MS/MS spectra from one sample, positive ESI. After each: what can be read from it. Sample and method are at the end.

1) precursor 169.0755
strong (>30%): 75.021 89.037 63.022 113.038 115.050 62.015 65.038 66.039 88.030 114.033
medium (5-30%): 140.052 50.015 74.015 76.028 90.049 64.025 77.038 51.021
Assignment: Tentatively Norharman, c1ccc2c(c1)[nH]c1cnccc12 (C11H8N2, [M+H]+). Observed at 1.6 min.
Peaks:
113.038 C9H5+ loss of C2H4N2
89.037 C7H5+ loss of C4H4N2
77.038 C6H5+ loss of C5H4N2
65.038 C5H5+
63.022 C5H3+
51.021 C4H3+
Possible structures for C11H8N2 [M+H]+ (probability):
Norharman, c1ccc2c(c1)[nH]c1cnccc12, p=0.52
C1=Cc2c[nH]c3cccc(c23)C=N1, p=0.04
not listed, p=0.44

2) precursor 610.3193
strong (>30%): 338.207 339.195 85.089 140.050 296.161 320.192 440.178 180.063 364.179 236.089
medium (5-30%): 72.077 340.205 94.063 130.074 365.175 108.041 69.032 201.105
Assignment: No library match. No formula scored well. Observed at 1.6 min.

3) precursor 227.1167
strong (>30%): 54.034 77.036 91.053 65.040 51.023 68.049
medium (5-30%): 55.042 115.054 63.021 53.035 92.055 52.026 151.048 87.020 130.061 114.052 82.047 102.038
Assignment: Tentative composition C14H15N2O+. A better scan would help confirm this. Observed at 1.6 min.
Peaks:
115.054 C9H7+
91.053 C7H7+
68.049 C4H6N+
65.040 C5H5+
54.034 C3H4N+
51.023 C4H3+

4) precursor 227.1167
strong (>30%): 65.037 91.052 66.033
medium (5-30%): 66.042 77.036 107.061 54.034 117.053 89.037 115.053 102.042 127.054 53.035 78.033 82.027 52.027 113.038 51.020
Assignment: Tentative composition C14H15N2O+. Observed at 1.6 min.
Peaks:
127.054 C10H7+
115.053 C9H7+
113.038 C9H5+
107.061 C6H7N2+
89.037 C7H5+
82.027 C4H4NO+
78.033 C5H4N+
66.033 C4H4N+
65.037 C5H5+
54.034 C3H4N+

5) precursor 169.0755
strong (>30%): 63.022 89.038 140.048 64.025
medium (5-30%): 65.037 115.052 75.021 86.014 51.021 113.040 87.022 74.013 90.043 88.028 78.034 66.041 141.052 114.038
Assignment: Tentatively Norharman, c1ccc2c(c1)[nH]c1cnccc12 (C11H8N2, [M+H]+). Observed at 1.6 min.
Peaks:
140.048 C10H6N+ loss of CH3N
115.052 C9H7+ loss of C2H2N2
113.040 C9H5+ loss of C2H4N2
89.038 C7H5+ loss of C4H4N2
78.034 C5H4N+ loss of C6H5N
65.037 C5H5+
63.022 C5H3+
Possible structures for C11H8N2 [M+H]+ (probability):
Norharman, c1ccc2c(c1)[nH]c1cnccc12, p=0.53
C1=Cc2c[nH]c3cccc(c23)C=N1, p=0.04
not listed, p=0.43

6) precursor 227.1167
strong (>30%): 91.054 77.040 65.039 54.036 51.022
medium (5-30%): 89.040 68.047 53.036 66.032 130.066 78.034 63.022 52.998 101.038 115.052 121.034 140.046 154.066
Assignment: Tentative composition C14H15N2O+. Observed at 1.6 min.
Peaks:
130.066 C9H8N+ loss of C5H7NO
101.038 C8H5+
91.054 C7H7+
78.034 C5H4N+
77.040 C6H5+
66.032 C4H4N+
65.039 C5H5+
63.022 C5H3+
51.022 C4H3+

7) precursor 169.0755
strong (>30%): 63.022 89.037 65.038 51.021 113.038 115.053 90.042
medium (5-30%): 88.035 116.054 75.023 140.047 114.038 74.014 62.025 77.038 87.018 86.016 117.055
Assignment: Tentatively Norharman, c1ccc2c(c1)[nH]c1cnccc12 (C11H8N2, [M+H]+). Observed at 1.6 min.
Peaks:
115.053 C9H7+ loss of C2H2N2
113.038 C9H5+ loss of C2H4N2
89.037 C7H5+ loss of C4H4N2
77.038 C6H5+ loss of C5H4N2
65.038 C5H5+
63.022 C5H3+
51.021 C4H3+
Possible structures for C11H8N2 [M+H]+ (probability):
Norharman, c1ccc2c(c1)[nH]c1cnccc12, p=0.51
C1=Cc2c[nH]c3cccc(c23)C=N1, p=0.04
not listed, p=0.45

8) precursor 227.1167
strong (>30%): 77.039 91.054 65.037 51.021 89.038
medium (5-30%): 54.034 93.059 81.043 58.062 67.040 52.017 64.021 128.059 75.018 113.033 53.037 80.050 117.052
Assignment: Tentative composition C14H15N2O+. Observed at 1.6 min.
Peaks:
91.054 C7H7+
89.038 C7H5+
81.043 C4H5N2+
80.050 C5H6N+
77.039 C6H5+
54.034 C3H4N+
53.037 C4H5+
52.017 C3H2N+
51.021 C4H3+

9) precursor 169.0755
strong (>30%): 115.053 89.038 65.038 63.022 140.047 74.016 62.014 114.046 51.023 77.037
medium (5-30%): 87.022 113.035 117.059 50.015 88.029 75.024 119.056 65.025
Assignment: Tentatively Norharman, c1ccc2c(c1)[nH]c1cnccc12 (C11H8N2, [M+H]+). Observed at 1.6 min.
Peaks:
115.053 C9H7+ loss of C2H2N2
89.038 C7H5+ loss of C4H4N2
77.037 C6H5+ loss of C5H4N2
65.038 C5H5+
63.022 C5H3+
51.023 C4H3+
Possible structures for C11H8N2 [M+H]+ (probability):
Norharman, c1ccc2c(c1)[nH]c1cnccc12, p=0.52
C1=Cc2c[nH]c3cccc(c23)C=N1, p=0.04
not listed, p=0.44

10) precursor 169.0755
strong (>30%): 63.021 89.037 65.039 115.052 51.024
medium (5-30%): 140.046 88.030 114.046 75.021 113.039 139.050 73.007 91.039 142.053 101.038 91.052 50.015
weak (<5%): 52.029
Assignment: Tentatively Norharman, c1ccc2c(c1)[nH]c1cnccc12 (C11H8N2, [M+H]+). Observed at 1.6 min.
Peaks:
113.039 C9H5+ loss of C2H4N2
101.038 C8H5+ loss of C3H4N2
89.037 C7H5+ loss of C4H4N2
65.039 C5H5+
63.021 C5H3+
51.024 C4H3+
Possible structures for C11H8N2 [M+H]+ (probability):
Norharman, c1ccc2c(c1)[nH]c1cnccc12, p=0.52
C1=Cc2c[nH]c3cccc(c23)C=N1, p=0.04
not listed, p=0.44

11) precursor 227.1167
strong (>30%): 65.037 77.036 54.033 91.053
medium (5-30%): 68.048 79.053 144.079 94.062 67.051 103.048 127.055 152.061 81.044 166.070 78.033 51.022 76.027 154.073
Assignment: Tentative composition C14H15N2O+. Observed at 1.7 min.
Peaks:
144.079 C10H10N+ loss of C4H5NO
127.055 C10H7+
91.053 C7H7+
81.044 C4H5N2+
79.053 C6H7+
78.033 C5H4N+
68.048 C4H6N+
65.037 C5H5+
54.033 C3H4N+
51.022 C4H3+
Possible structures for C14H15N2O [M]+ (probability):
Enisamium, C[n+]1ccc(C(=O)NCc2ccccc2)cc1, p=0.25
not listed, p=0.75

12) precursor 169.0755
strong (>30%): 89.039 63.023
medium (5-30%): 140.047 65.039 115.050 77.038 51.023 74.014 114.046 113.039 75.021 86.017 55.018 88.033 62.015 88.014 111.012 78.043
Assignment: Tentatively Norharman, c1ccc2c(c1)[nH]c1cnccc12 (C11H8N2, [M+H]+). Observed at 1.7 min.
Peaks:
113.039 C9H5+ loss of C2H4N2
89.039 C7H5+ loss of C4H4N2
77.038 C6H5+ loss of C5H4N2
65.039 C5H5+
63.023 C5H3+
51.023 C4H3+
Possible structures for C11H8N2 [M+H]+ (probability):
Norharman, c1ccc2c(c1)[nH]c1cnccc12, p=0.52
C1=Cc2c[nH]c3cccc(c23)C=N1, p=0.04
not listed, p=0.44

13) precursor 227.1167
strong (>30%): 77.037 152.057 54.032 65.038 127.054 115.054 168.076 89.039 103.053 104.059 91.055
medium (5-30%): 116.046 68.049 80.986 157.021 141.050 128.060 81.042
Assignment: Tentative composition C14H15N2O+. A better scan would help confirm this. Observed at 1.7 min.
Peaks:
127.054 C10H7+
115.054 C9H7+
103.053 C8H7+
91.055 C7H7+
89.039 C7H5+
77.037 C6H5+
68.049 C4H6N+
65.038 C5H5+
54.032 C3H4N+

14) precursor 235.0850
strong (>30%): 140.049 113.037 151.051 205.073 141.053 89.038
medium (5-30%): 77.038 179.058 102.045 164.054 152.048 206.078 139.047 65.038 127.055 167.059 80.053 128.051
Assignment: Ion formula C15H11N2O+; adduct and structure open. A better scan would help confirm this. Observed at 1.7 min.

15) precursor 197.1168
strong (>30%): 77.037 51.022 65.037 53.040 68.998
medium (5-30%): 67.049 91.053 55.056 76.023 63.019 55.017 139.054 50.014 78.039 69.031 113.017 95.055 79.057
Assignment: Likely formula C11H16O3 ([M+H]+, ion C11H17O3+). Observed at 1.7 min.
Peaks:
91.053 C7H7+
77.037 C6H5+
68.998 C3HO2+
65.037 C5H5+
55.017 C3H3O+
53.040 C4H5+
51.022 C4H3+

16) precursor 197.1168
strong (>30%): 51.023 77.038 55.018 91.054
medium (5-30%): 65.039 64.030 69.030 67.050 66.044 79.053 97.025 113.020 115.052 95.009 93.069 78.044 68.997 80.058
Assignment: Likely formula C11H16O3 ([M+H]+, ion C11H17O3+). Observed at 1.7 min.
Peaks:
93.069 C7H9+
91.054 C7H7+
79.053 C6H7+
77.038 C6H5+
68.997 C3HO2+
65.039 C5H5+
55.018 C3H3O+
51.023 C4H3+

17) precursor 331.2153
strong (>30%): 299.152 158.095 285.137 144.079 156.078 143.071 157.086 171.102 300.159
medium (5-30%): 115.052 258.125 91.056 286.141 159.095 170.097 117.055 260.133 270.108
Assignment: Tentative composition C23H27N2+. A better scan would help confirm this. Some main peaks are unassigned, so the spectrum may be mixed. Observed at 1.7 min.

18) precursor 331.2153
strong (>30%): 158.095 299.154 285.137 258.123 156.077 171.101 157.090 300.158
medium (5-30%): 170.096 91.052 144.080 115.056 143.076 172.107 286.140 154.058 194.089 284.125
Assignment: Tentative composition C23H27N2+. A better scan would help confirm this. Some main peaks are unassigned, so the spectrum may be mixed. Observed at 1.7 min.

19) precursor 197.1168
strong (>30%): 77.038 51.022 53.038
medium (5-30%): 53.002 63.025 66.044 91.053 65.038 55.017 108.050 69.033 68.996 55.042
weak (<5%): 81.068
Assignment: Likely formula C11H16O3 ([M+H]+, ion C11H17O3+). Observed at 1.7 min.
Peaks:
91.053 C7H7+
77.038 C6H5+
69.033 C4H5O+
68.996 C3HO2+
65.038 C5H5+
55.017 C3H3O+
53.038 C4H5+
53.002 C3HO+
51.022 C4H3+

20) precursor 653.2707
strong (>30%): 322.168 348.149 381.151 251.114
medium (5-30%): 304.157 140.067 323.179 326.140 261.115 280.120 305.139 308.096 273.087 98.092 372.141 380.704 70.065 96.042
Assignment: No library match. No formula scored well. Small ions: 70.065 C4H8N+. Observed at 1.7 min.

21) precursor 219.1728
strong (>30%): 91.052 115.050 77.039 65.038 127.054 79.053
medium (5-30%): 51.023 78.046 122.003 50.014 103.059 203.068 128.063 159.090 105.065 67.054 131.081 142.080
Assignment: Ion formula C15H23O+; adduct and structure open. A better scan would help confirm this. Some main peaks are unassigned, so the spectrum may be mixed. Observed at 1.8 min.

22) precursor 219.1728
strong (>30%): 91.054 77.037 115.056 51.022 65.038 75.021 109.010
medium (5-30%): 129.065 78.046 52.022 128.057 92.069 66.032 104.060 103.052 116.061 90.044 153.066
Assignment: Likely formula C15H22O ([M+H]+, ion C15H23O+). A better scan would help confirm this. Observed at 1.8 min.
Peaks:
103.052 C8H7+
91.054 C7H7+
77.037 C6H5+
65.038 C5H5+
51.022 C4H3+

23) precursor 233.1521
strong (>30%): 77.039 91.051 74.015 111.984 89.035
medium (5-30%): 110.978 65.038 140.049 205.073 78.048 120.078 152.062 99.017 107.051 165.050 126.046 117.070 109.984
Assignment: Tentative composition C15H21O2+. Some main peaks are unassigned, so the spectrum may be mixed. Observed at 1.8 min.

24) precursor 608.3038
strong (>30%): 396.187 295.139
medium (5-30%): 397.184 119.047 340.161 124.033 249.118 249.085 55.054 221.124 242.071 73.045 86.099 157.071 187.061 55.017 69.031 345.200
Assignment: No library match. No formula scored well. Small ions: 55.054 C4H7+, 55.017 C3H3O+. Observed at 1.8 min.

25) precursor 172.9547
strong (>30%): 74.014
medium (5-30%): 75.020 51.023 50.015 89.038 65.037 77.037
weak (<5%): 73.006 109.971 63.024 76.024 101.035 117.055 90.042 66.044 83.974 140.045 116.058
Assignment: Likely inorganic or metal-containing ion. A better scan would help confirm this. Observed at 1.8 min.

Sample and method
Species: Antarctic bacteria
Mass spectrometer: Agilent QTOF
Sample metadata: medium: M2
Project: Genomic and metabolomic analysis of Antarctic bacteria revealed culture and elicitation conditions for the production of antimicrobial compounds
